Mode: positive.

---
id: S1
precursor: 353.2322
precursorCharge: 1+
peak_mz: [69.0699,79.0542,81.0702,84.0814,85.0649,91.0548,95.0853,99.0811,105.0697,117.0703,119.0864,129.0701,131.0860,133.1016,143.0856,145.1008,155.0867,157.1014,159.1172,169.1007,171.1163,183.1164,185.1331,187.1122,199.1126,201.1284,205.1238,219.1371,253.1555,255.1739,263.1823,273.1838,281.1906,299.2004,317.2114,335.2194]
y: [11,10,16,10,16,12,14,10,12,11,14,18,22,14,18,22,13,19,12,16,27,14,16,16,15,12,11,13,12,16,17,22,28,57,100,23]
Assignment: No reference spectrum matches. No confident formula. Losses from the precursor: 2 H2O to 317.2114, 3 H2O to 299.2004. By mass alone: 159.1172 C12H15+, 145.1008 C11H13+, 143.0856 C11H11+, 133.1016 C10H13+, 131.0860 C10H11+, 129.0701 C10H9+, 117.0703 C9H9+, 105.0697 C8H9+, 99.0811 C6H11O+, 95.0853 C7H11+, 91.0548 C7H7+, 85.0649 C5H9O+, 84.0814 C5H10N+, 81.0702 C6H9+, 79.0542 C6H7+, 69.0699 C5H9+. RT 536 s. Energy setting: 32.

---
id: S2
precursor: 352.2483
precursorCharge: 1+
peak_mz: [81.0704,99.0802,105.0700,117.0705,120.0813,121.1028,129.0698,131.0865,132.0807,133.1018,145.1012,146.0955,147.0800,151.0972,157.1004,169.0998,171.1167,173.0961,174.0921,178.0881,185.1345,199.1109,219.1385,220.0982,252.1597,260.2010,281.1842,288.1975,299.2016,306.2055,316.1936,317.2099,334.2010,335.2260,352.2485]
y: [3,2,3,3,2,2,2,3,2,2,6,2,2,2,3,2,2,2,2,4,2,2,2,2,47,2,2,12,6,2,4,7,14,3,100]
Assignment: Best ion formula, uncertain: C20H34NO4+. (p = 0.86) The spectrum may be mixed. RT 536 s. Energy setting: 32.
Peak formulas, by exact mass: 81.0704 C6H9+; 99.0802 C6H11O+; 105.0700 C8H9+; 117.0705 C9H9+; 120.0813 C8H10N+; 129.0698 C10H9+; 131.0865 C10H11+; 132.0807 C9H10N+; 133.1018 C10H13+; 145.1012 C11H13+; 147.0800 C10H11O+; 151.0972 C6H15O4+; 157.1004 C12H13+; 171.1167 C13H15+; 173.0961 C12H13O+; 174.0921 C11H12NO+; 219.1385 C14H19O2+; 252.1597 C14H22NO3+; 260.2010 C17H26NO+; 299.2016 C20H27O2+; 352.2485 C20H34NO4+ (precursor)

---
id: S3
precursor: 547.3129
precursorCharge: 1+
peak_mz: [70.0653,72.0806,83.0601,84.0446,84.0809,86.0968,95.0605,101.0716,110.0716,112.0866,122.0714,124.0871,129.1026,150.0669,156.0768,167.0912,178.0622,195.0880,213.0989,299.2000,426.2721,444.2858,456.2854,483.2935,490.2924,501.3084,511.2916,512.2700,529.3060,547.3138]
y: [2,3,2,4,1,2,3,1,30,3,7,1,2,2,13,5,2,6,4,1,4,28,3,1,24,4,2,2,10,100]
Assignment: C28H43N4O7+; most likely C28H42N4O7 as [M+H]+. No structure assigned. (p = 0.74). RT 537 s. Energy setting: 32.
Peak formulas, by exact mass: 70.0653 C4H8N+; 72.0806 C4H10N+; 83.0601 C4H7N2+; 84.0446 C4H6NO+; 84.0809 C5H10N+; 86.0968 C5H12N+; 95.0605 C5H7N2+; 101.0716 C4H9N2O+; 110.0716 C5H8N3+; 112.0866 C5H10N3+; 122.0714 C6H8N3+; 124.0871 C6H10N3+; 129.1026 C6H13N2O+; 150.0669 C7H8N3O+; 156.0768 C6H10N3O2+; 167.0912 C6H15O5+; 178.0622 C8H8N3O2+; 195.0880 C8H11N4O2+; 213.0989 C8H13N4O3+; 299.2000 C20H27O2+; 426.2721 C22H38N2O6+•; 444.2858 C25H38N3O4+; 456.2854 C26H38N3O4+; 490.2924 C26H40N3O6+; 501.3084 C27H41N4O5+; 511.2916 C28H39N4O5+; 547.3138 C28H43N4O7+ (precursor)

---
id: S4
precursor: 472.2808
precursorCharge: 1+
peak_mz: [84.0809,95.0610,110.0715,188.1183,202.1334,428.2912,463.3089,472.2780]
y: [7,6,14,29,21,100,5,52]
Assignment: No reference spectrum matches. Candidate ion formulas, none certain: C26H38N3O5+ (score 0.80, explains 81%). The first would be C26H37N3O5 as [M+H]+. Under C26H38N3O5+: main product ions: 428.2912 C25H38N3O3+, 202.1334 C12H16N3+, 188.1183 C11H14N3+, 110.0715 C5H8N3+, 95.0610 C5H7N2+, 84.0809 C5H10N+. Losses from the precursor: CO2 to 428.2912. RT 537 s. Energy setting: 32.

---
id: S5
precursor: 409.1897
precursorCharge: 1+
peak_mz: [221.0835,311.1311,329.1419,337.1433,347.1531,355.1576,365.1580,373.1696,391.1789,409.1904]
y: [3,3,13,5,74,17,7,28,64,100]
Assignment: Reads as metal adduct ion. (p = 0.63). RT 537 s. Energy setting: 32.

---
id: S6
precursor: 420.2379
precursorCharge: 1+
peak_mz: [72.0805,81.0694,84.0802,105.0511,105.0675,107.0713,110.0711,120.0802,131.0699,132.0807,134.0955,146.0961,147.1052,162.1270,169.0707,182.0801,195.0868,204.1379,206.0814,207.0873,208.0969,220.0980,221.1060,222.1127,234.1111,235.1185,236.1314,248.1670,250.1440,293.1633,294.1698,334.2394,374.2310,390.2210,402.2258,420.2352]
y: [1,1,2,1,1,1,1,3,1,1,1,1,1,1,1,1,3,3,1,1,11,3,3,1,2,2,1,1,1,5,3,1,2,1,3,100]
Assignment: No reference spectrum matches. No confident formula. By mass alone: 146.0961 C10H12N+, 132.0807 C9H10N+, 110.0711 C5H8N3+, 81.0694 C6H9+, 72.0805 C4H10N+. RT 538 s. Energy setting: 32.

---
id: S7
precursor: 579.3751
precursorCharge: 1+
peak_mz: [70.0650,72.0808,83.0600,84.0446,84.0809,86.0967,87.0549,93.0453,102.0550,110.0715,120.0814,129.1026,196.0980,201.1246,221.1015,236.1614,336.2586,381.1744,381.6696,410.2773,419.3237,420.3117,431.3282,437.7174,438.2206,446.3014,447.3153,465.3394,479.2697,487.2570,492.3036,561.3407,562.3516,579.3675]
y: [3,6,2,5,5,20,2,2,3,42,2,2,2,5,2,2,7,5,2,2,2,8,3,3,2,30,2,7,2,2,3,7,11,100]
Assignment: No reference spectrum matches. No confident formula. By mass alone: 129.1026 C6H13N2O+, 110.0715 C5H8N3+, 102.0550 C4H8NO2+, 87.0549 C3H7N2O+, 86.0967 C5H12N+, 84.0809 C5H10N+, 84.0446 C4H6NO+, 83.0600 C4H7N2+, 72.0808 C4H10N+, 70.0650 C4H8N+. RT 538 s. Energy setting: 32.

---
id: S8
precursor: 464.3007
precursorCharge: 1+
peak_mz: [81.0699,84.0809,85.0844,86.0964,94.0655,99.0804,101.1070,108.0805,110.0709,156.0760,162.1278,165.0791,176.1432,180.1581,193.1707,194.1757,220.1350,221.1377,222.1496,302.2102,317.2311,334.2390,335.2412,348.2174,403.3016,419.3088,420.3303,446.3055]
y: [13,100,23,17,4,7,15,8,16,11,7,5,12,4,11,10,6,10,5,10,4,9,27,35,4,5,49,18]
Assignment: C26H42NO6+; most likely C26H41NO6 as [M+H]+. No structure assigned. (p = 0.74) The spectrum may be mixed. RT 538 s. Energy setting: 32.
Peak formulas, by exact mass: 81.0699 C6H9+; 84.0809 C5H10N+; 86.0964 C5H12N+; 94.0655 C6H8N+; 99.0804 C6H11O+; 108.0805 C7H10N+; 162.1278 C11H16N+; 176.1432 C12H18N+; 222.1496 C13H20NO2+; 334.2390 C20H32NO3+; 348.2174 C20H30NO4+

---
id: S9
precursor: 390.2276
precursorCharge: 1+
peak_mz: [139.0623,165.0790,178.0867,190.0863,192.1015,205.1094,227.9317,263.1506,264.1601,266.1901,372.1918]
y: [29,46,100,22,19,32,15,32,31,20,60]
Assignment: The ion is C22H32NO5+. A better scan would help confirm this. (p = 0.93) The spectrum may be mixed. RT 538 s. Energy setting: 32.
Peak formulas, by exact mass: 139.0623 C7H9NO2+•; 165.0790 C9H11NO2+•; 178.0867 C10H12NO2+; 190.0863 C11H12NO2+; 192.1015 C11H14NO2+; 205.1094 C12H15NO2+•; 264.1601 C15H22NO3+; 266.1901 C19H24N+

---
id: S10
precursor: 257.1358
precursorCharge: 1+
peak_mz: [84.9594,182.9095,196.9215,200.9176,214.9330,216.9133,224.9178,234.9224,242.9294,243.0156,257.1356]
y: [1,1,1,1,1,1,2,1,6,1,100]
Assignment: Reads as inorganic or metal-containing ion. (p = 0.80). RT 539 s. Energy setting: 32.

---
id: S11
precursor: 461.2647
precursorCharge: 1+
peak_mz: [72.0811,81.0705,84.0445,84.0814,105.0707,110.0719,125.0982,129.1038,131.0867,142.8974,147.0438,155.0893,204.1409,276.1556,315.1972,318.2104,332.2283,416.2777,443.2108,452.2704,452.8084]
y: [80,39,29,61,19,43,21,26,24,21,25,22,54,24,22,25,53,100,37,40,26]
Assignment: Best ion formula, uncertain: C25H37N2O6+. A better scan would help confirm this. RT 539 s. Energy setting: 32.

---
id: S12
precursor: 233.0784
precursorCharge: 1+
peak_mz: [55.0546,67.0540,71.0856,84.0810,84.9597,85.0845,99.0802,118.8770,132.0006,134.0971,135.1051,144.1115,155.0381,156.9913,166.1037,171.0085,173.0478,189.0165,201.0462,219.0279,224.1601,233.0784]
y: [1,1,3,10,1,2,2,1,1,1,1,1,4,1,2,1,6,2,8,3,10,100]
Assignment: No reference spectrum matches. No confident formula. By mass alone: 99.0802 C6H11O+, 84.0810 C5H10N+, 71.0856 C5H11+, 67.0540 C5H7+, 55.0546 C4H7+. The spectrum may be mixed. RT 539 s. Energy setting: 32.

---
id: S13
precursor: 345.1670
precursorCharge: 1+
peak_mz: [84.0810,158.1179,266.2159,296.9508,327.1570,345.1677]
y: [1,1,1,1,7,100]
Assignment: The ion is C18H26NaO5+. A better scan would help confirm this. (p = 0.98). RT 540 s. Energy setting: 32.
Peak formulas, by exact mass: 327.1570 C18H24NaO4+; 345.1677 C18H26NaO5+ (precursor)
Possible structures for C18H26O5 [M+Na]+ (probability): 0.37 Zeranol, CC1CCCC(O)CCCCCc2cc(O)cc(O)c2C(=O)O1; 0.63 other

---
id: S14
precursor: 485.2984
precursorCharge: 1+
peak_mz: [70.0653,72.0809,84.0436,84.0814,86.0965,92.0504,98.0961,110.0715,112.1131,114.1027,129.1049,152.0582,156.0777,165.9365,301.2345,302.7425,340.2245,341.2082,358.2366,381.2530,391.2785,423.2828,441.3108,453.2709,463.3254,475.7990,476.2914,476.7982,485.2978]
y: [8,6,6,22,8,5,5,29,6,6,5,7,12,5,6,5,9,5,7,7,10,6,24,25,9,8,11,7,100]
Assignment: Best ion formula, uncertain: C26H42N2NaO5+. A better scan would help confirm this. (p = 0.79). RT 540 s. Energy setting: 32.
Peak formulas, by exact mass: 70.0653 C4H8N+; 72.0809 C4H10N+; 84.0436 C4H6NO+; 84.0814 C5H10N+; 86.0965 C5H12N+; 92.0504 C6H6N+; 98.0961 C6H12N+; 112.1131 C7H14N+; 152.0582 C7H8N2O2+•; 156.0777 C9H11NNa+; 340.2245 C20H31NNaO2+; 358.2366 C20H33NNaO3+; 441.3108 C25H42N2NaO3+; 485.2978 C26H42N2NaO5+ (precursor)
Possible structures for C26H42N2O5 [M+Na]+ (probability): 0.08 CCCCCC(O)C=CC1=C(CC=CCCCC=O)C(C)N(CCCCC(N)C(=O)O)C1=O (in silico); 0.03 CCCCCC(O)C=CC1C=CC(=O)C1CC=CCCCC(=O)NC(CCCCN)C(=O)O (in silico); 0.89 other

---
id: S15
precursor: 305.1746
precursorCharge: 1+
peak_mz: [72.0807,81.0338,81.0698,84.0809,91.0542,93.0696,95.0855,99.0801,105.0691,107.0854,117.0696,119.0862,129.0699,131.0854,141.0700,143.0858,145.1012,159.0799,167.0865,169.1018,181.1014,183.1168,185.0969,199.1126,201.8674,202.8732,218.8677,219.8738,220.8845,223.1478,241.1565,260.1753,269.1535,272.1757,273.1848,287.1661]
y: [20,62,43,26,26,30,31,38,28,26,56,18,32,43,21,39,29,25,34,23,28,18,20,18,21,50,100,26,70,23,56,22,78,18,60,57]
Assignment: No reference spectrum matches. No confident formula. Losses from the precursor: 2 H2O to 269.1535. By mass alone: 169.1018 C13H13+, 145.1012 C11H13+, 143.0858 C11H11+, 141.0700 C11H9+, 131.0854 C10H11+, 129.0699 C10H9+, 119.0862 C9H11+, 117.0696 C9H9+, 107.0854 C8H11+, 99.0801 C6H11O+, 95.0855 C7H11+, 93.0696 C7H9+, 91.0542 C7H7+, 84.0809 C5H10N+, 81.0698 C6H9+, 81.0338 C5H5O+, 72.0807 C4H10N+. RT 541 s. Energy setting: 32.

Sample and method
Species: Homo sapiens
Instrument: Thermo Q Exactive HF-X Orbitrap
Material: seminal plasma
Clinical group: low semen quality
Birth outcome: Live birth
This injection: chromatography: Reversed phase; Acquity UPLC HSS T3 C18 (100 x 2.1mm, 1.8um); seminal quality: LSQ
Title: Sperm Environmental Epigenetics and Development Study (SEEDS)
